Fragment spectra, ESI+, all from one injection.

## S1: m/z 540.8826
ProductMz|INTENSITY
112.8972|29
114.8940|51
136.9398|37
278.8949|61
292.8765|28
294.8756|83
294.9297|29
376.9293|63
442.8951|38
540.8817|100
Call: Likely inorganic or metal-containing ion. Elutes at 25 s.

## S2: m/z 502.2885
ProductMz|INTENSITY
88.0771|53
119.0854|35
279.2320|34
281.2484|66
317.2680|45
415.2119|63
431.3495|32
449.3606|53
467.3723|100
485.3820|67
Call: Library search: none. Formula: undetermined. Low-mass fragments fit 119.0854 C9H11+, 88.0771 C4H10NO+. Elutes at 47 s.

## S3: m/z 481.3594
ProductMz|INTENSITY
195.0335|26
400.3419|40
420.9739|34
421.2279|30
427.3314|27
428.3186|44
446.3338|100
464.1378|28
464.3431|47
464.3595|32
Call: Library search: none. Formula: undetermined. Losses from the precursor: 3 H2O to 427.3314. Elutes at 51 s.

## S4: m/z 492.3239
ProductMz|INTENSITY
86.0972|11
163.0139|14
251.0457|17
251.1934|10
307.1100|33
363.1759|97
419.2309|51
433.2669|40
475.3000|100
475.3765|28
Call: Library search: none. Formula: undetermined. Losses from the precursor: NH3 to 475.3000. Low-mass fragments fit 86.0972 C5H12N+. Elutes at 142 s.

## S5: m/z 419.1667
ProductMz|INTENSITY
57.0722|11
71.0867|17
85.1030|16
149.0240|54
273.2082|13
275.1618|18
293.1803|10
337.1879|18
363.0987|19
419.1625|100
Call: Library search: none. Formula: undetermined. Low-mass fragments fit 71.0867 C5H11+. Elutes at 286 s.

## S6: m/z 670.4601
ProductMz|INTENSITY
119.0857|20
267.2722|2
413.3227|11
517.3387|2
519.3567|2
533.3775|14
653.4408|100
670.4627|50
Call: C40H64NO7+; most likely C40H60O7 as [M+NH4]+. No structure assigned. Elutes at 331 s.
Assigned peaks: 670.4627 = C40H64NO7+ precursor; 653.4408 = C40H61O7+; 119.0857 = C9H11+
Structure candidates for C40H60O7 [M+NH4]+, most likely first: CCCCCCCCCCCCCCCCCC(=O)OCC(O)C1OC(c2ccc(C)cc2)OC2COC(c3ccc(C)cc3)OC21 (30%); CCCCCCCCCCCCCCCCCC(=O)OCC(O)C1OC(c2ccc(C)c(C)c2)OC2COC(c3ccccc3)OC21 (in silico) (3%); CCCCCCCCCCCCCCCC(=O)OCC(O)C1OC(c2ccc(CC)cc2)OC2COC(c3ccc(CC)cc3)OC21 (in silico) (3%); not listed (64%)

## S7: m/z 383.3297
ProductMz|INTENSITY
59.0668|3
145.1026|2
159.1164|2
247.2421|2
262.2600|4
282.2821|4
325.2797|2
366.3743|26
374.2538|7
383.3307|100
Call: Ion formula probably C27H43O+. This spectrum alone may not be enough to confirm it. Elutes at 337 s.

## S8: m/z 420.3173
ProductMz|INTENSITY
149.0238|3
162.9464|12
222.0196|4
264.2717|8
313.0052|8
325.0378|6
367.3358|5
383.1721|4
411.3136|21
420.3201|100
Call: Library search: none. Formula: undetermined. Elutes at 495 s.

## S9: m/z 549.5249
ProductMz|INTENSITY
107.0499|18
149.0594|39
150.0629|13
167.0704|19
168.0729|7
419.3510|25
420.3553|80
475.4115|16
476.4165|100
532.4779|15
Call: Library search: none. Formula: undetermined. Low-mass fragments fit 107.0499 C7H7O+. Elutes at 498 s.

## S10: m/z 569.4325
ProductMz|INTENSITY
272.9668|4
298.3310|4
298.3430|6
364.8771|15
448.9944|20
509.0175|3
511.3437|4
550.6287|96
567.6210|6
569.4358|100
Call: Ion formula C35H62KO3+; adduct and structure open. Another ion of the same compound would help confirm this. Elutes at 498 s.

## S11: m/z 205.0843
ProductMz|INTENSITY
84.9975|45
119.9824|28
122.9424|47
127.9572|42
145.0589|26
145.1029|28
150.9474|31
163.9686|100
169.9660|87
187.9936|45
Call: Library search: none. Formula: undetermined. Elutes at 533 s.

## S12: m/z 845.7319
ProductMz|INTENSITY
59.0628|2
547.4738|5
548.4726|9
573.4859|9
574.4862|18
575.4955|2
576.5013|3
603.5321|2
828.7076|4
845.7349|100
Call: Ion formula probably C52H97N2O6+. Another ion of the same compound would help confirm this. Elutes at 596 s.
Assigned peaks: 845.7349 = C52H97N2O6+ precursor; 828.7076 = C52H94NO6+; 576.5013 = C36H66NO4+; 575.4955 = C36H65NO4+•; 574.4862 = C36H64NO4+; 547.4738 = C35H63O4+

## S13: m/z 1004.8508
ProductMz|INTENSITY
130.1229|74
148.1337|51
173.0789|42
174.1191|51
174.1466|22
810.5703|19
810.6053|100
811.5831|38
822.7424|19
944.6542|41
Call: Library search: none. Formula: undetermined. Low-mass fragments fit 148.1337 C7H18NO2+. Elutes at 625 s.

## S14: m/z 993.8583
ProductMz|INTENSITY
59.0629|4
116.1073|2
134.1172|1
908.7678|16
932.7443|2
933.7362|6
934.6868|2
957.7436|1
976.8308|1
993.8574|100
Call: Ion formula probably C63H113N2O6+. Another ion of the same compound would help confirm this. Elutes at 640 s.
Assigned peaks: 993.8574 = C63H113N2O6+ precursor; 976.8308 = C63H110NO6+; 908.7678 = C58H102NO6+; 134.1172 = C6H16NO2+; 116.1073 = C6H14NO+

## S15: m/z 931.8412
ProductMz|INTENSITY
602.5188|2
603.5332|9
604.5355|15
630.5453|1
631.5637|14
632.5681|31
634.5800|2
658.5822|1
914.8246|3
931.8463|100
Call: Ion formula probably C58H111N2O6+. Another ion of the same compound would help confirm this. Elutes at 650 s.
Assigned peaks: 931.8463 = C58H111N2O6+ precursor; 914.8246 = C58H108NO6+; 634.5800 = C40H76NO4+; 630.5453 = C40H72NO4+; 604.5355 = C38H70NO4+; 602.5188 = C38H68NO4+

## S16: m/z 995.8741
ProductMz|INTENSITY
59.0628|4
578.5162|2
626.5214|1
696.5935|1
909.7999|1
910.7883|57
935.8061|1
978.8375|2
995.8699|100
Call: Ion formula probably C63H115N2O6+. Another ion of the same compound would help confirm this. Elutes at 653 s.
Assigned peaks: 995.8699 = C63H115N2O6+ precursor; 910.7883 = C58H104NO6+

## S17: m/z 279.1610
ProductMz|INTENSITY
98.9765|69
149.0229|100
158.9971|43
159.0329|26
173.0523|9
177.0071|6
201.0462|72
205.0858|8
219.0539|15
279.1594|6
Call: Reads as calcium adduct ion (CaC13H28O2Na+). Elutes at 751 s.

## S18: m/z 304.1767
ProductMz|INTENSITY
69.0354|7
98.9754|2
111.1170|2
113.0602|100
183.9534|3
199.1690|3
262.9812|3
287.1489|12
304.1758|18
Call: [M+NH4]+ of C14H22O6, probably C=C(C)C(=O)OCCOCCOCCOC(=O)C(=C)C. Likely class: Carboxylic acids and derivatives. Elutes at 963 s.
Assigned peaks: 304.1758 = C14H26NO6+ precursor; 287.1489 = C14H23O6+; 113.0602 = C6H9O2+ (piece *CCOC(=O)C(=C)C)
Structure candidates for C14H22O6 [M+NH4]+, most likely first: C=C(C)C(=O)OCCOCCOCCOC(=O)C(=C)C (79%); not listed (21%)

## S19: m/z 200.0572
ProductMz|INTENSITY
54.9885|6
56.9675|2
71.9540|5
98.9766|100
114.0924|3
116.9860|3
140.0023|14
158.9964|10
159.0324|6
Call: Reads as calcium adduct ion (CaC7H14NO3+). Elutes at 1008 s.

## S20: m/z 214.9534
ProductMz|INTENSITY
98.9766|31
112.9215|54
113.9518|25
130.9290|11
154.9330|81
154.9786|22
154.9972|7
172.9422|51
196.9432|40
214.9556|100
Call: Likely inorganic or metal-containing ion. Elutes at 1096 s.

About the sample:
Sample origin: Homo sapiens
Clinical group: healthy control
Method: positive mode QTOF
Material: fasted plasma
Study: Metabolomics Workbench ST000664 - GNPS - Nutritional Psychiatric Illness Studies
